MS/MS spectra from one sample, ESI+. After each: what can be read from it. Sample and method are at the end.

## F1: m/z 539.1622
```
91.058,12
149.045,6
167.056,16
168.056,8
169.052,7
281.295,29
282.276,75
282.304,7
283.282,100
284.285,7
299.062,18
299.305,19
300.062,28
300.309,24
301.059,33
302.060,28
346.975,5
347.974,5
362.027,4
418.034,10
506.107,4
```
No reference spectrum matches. Formula: undetermined. By mass alone: 168.056 C10H6N3+, 149.045 C5H9O5+. Observed at 728 s.

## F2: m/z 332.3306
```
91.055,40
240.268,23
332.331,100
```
Likely Benzyl-dimethyl-tetradecylammonium, CCCCCCCCCCCCCC[N+](C)(C)Cc1ccccc1 or a close isomer (C23H42N, [M]+). Class: Benzene and substituted derivatives. Estimated probability 0.73. Observed at 742 s.
Peak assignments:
332.331 C23H42N+ precursor
240.268 C16H34N+ loss of C7H8
91.055 C7H7+
Structure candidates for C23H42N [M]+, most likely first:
Benzyl-dimethyl-tetradecylammonium, CCCCCCCCCCCCCC[N+](C)(C)Cc1ccccc1, p=0.73
none of these, p=0.27

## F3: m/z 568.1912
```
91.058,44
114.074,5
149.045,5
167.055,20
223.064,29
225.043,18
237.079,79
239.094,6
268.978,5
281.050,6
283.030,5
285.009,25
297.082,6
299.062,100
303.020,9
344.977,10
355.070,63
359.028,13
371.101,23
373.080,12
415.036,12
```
Reads as siloxane background ion. Estimated probability 0.95. Observed at 706 s.

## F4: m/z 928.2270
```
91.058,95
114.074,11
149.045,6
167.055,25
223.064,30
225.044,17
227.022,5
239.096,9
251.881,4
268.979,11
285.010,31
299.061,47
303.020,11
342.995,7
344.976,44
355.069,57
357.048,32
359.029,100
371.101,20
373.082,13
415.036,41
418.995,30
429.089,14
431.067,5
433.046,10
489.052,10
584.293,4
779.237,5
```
Reads as siloxane background ion. Estimated probability 0.95. Observed at 722 s.

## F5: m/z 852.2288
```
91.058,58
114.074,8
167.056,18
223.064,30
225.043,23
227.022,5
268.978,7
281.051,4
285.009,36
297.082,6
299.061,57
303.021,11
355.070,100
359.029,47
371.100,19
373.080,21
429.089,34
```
Reads as siloxane background ion. Estimated probability 0.95. Observed at 728 s.

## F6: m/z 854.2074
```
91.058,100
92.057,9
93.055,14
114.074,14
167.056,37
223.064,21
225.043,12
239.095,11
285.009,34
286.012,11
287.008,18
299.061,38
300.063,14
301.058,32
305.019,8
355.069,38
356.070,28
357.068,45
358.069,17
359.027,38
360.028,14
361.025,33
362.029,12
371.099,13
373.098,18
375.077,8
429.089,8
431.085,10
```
Reads as siloxane background ion. This scan alone may not settle the call. Estimated probability 0.93. Observed at 697 s.

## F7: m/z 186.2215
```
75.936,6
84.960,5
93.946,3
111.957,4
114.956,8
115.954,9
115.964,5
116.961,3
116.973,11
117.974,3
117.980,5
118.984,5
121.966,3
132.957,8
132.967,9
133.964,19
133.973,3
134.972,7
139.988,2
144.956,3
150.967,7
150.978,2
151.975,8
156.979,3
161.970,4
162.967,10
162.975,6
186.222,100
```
Reads as inorganic or metal-containing ion. Estimated probability 0.80. Observed at 788 s.

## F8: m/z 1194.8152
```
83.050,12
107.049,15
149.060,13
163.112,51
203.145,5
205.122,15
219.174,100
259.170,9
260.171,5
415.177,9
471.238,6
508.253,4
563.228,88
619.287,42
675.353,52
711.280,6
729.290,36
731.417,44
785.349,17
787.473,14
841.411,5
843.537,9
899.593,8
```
Likely Antioxidant 1010, CC(C)(C)c1cc(CCC(=O)OCC(COC(=O)CCc2cc(C(C)(C)C)c(O)c(C(C)(C)C)c2)(COC(=O)CCc2cc(C(C)(C)C)c(O)c(C(C)(C)C)c2)COC(=O)CCc2cc(C(C)(C)C)c(O)c(C(C)(C)C)c2)cc(C(C)(C)C)c1O (C73H108O12, [M+NH4]+). Estimated probability 0.85. Observed at 725 s.
Peak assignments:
731.417 C44H59O9+
729.290 C41H45O12+
675.353 C40H51O9+
508.253 C26H38NO9+
471.238 C27H35O7+
415.177 C23H27O7+
259.170 C17H23O2+
219.174 C15H23O+
205.122 C13H17O2+
163.112 C11H15O+
149.060 C9H9O2+
107.049 C7H7O+ hydroxybenzyl
83.050 C5H7O+
Structure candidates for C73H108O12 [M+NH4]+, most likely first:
Antioxidant 1010, CC(C)(C)c1cc(CCC(=O)OCC(COC(=O)CCc2cc(C(C)(C)C)c(O)c(C(C)(C)C)c2)(COC(=O)CCc2cc(C(C)(C)C)c(O)c(C(C)(C)C)c2)COC(=O)CCc2cc(C(C)(C)C)c(O)c(C(C)(C)C)c2)cc(C(C)(C)C)c1O, p=0.85
none of these, p=0.15

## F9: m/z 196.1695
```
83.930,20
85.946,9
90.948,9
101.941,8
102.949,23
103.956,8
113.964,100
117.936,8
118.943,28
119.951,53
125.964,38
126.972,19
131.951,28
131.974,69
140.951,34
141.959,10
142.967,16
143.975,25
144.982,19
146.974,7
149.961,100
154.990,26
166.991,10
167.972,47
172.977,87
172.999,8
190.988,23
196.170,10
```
Reads as inorganic or metal-containing ion. Estimated probability 0.80. Observed at 789 s.

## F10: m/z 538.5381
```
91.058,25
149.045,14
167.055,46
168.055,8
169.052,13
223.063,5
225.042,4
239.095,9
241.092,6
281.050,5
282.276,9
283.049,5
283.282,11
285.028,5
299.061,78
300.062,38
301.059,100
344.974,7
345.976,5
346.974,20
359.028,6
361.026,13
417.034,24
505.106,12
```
Tentative composition C34H69N2O2+. The selected precursor is its M+1 isotope peak. Observed at 723 s.

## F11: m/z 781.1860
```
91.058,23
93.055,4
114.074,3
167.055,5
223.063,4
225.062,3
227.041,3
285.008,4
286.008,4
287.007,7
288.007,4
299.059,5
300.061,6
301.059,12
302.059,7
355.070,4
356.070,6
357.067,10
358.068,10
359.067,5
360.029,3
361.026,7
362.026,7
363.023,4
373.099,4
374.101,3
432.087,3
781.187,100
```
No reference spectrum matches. Formula: undetermined. By mass alone: 93.055 C3H9O3+. Observed at 757 s.

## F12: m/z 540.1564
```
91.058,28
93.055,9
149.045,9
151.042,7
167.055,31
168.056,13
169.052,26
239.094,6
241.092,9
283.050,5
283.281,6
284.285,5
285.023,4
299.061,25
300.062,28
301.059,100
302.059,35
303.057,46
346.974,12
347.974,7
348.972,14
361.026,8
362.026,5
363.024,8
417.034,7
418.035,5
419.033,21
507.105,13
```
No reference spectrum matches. Formula: undetermined. By mass alone: 168.056 C10H6N3+, 149.045 C5H9O5+, 93.055 C3H9O3+. Observed at 722 s.

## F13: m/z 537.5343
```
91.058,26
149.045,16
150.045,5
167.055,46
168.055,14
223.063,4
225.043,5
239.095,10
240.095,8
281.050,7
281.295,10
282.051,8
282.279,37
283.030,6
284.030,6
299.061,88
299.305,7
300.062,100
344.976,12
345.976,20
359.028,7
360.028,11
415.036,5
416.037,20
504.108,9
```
C34H69N2O2+; most likely C34H68N2O2 as [M+H]+. No structure assigned. Some main peaks are unassigned, so the spectrum may be mixed. Observed at 723 s.

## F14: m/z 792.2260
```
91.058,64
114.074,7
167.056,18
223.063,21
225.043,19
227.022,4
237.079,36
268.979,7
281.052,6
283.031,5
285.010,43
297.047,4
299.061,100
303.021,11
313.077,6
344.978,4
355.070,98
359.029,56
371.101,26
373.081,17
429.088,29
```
Reads as siloxane background ion. Estimated probability 0.95. Observed at 731 s.

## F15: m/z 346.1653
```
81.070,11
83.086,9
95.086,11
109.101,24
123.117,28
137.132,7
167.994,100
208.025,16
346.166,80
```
Tentative composition C19H24NO5+. This spectrum alone may not be enough to confirm it. Estimated probability 0.55. Observed at 728 s.
Peak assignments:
346.166 C19H24NO5+ precursor
208.025 C9H6NO5+ loss of C10H18
137.132 C10H17+
123.117 C9H15+
109.101 C8H13+
95.086 C7H11+
83.086 C6H11+
81.070 C6H9+

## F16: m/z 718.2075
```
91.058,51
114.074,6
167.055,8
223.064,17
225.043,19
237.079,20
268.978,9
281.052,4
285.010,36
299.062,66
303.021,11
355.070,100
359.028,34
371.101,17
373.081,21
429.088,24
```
Reads as siloxane background ion. Estimated probability 0.95. Observed at 701 s.

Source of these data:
MS platform: Q Exactive
Preparation in this study: Solid-phase extraction (PPL) of seawater DOM; 2D-LC with first-dimension fractionation, then reversed-phase LC-MS/MS on Q Exactive, acidic and basic conditions.
Study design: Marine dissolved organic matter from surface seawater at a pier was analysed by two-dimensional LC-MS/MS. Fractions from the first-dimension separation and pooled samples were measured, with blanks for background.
Method: acidic mobile phase
Run type: pooled QC
Study: 2D-DOM I
Repository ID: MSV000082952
